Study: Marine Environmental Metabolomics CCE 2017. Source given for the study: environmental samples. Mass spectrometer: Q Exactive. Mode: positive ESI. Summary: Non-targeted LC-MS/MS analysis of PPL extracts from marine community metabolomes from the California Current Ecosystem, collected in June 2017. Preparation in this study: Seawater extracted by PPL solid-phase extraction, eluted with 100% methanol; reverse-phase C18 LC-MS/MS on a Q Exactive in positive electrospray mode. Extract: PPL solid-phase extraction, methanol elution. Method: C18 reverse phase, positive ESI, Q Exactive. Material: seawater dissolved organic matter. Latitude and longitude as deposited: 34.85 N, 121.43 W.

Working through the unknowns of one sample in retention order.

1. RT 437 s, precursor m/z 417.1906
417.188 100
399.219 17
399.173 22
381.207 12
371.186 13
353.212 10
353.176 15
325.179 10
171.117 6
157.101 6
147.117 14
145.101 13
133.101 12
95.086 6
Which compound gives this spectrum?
Low-mass fragments fit 171.117 C13H15+, 147.117 C11H15+, 133.101 C10H13+, 95.086 C7H11+.

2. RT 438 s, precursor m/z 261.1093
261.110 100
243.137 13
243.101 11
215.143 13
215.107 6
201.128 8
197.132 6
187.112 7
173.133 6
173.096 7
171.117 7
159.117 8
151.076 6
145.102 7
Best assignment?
Low-mass fragments fit 159.117 C12H15+, 151.076 C9H11O2+.

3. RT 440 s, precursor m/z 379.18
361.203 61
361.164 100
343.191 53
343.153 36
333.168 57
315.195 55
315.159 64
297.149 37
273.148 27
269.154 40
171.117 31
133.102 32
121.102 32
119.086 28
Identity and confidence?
Likely calcium adduct ion: CaC16H34NO4Cl+.

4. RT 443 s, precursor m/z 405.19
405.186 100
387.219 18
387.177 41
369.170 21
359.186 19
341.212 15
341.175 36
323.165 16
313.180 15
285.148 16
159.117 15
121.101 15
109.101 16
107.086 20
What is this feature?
Low-mass fragments fit 159.117 C12H15+, 121.101 C9H13+, 109.101 C8H13+, 107.086 C8H11+.

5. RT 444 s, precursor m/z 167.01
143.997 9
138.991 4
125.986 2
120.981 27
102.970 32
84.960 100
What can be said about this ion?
Likely calcium adduct ion: CaC3H8N2O2Na+.

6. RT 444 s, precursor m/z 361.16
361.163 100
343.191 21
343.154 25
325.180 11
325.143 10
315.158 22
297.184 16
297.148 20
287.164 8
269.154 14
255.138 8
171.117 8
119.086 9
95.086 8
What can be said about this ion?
Likely calcium adduct ion: CaC15H31NO4S+.

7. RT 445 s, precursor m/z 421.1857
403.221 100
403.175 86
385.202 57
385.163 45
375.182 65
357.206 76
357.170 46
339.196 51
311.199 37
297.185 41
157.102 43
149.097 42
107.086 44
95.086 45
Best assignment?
Low-mass fragments fit 149.097 C10H13O+, 107.086 C8H11+, 95.086 C7H11+.

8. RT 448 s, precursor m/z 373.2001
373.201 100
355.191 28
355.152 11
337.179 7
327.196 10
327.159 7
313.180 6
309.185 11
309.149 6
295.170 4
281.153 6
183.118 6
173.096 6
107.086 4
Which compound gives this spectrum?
Low-mass fragments fit 107.086 C8H11+.

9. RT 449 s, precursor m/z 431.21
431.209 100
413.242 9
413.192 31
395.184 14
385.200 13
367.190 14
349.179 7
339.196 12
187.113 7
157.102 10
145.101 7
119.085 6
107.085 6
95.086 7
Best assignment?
Low-mass fragments fit 119.085 C9H11+, 107.085 C8H11+, 95.086 C7H11+.

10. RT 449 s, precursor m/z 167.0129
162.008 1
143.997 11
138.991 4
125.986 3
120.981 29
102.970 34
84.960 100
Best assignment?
Reads as inorganic or metal-containing ion.

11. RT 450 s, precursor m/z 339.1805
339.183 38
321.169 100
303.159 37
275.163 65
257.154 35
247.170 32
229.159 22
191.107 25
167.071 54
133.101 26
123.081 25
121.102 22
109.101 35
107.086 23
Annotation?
Low-mass fragments fit 167.071 C9H11O3+, 133.101 C10H13+, 123.081 C8H11O+, 121.102 C9H13+, 109.101 C8H13+, 107.086 C8H11+.

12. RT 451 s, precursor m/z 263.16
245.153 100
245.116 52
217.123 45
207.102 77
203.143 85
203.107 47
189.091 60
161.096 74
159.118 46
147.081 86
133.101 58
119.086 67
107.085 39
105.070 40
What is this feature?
Low-mass fragments fit 107.085 C8H11+.

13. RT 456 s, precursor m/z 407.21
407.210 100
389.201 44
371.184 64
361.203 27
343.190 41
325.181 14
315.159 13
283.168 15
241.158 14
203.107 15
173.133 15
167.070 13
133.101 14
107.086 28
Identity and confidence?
Low-mass fragments fit 173.133 C13H17+, 133.101 C10H13+, 107.086 C8H11+.

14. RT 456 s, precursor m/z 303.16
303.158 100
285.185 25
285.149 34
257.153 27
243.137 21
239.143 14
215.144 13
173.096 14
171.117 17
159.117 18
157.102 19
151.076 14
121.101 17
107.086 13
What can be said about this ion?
Low-mass fragments fit 171.117 C13H15+, 159.117 C12H15+, 151.076 C9H11O2+, 121.101 C9H13+, 107.086 C8H11+.

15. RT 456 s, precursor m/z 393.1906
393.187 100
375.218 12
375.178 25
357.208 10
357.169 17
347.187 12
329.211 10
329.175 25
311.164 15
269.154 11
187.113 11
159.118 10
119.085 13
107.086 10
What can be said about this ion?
Low-mass fragments fit 119.085 C9H11+, 107.086 C8H11+.
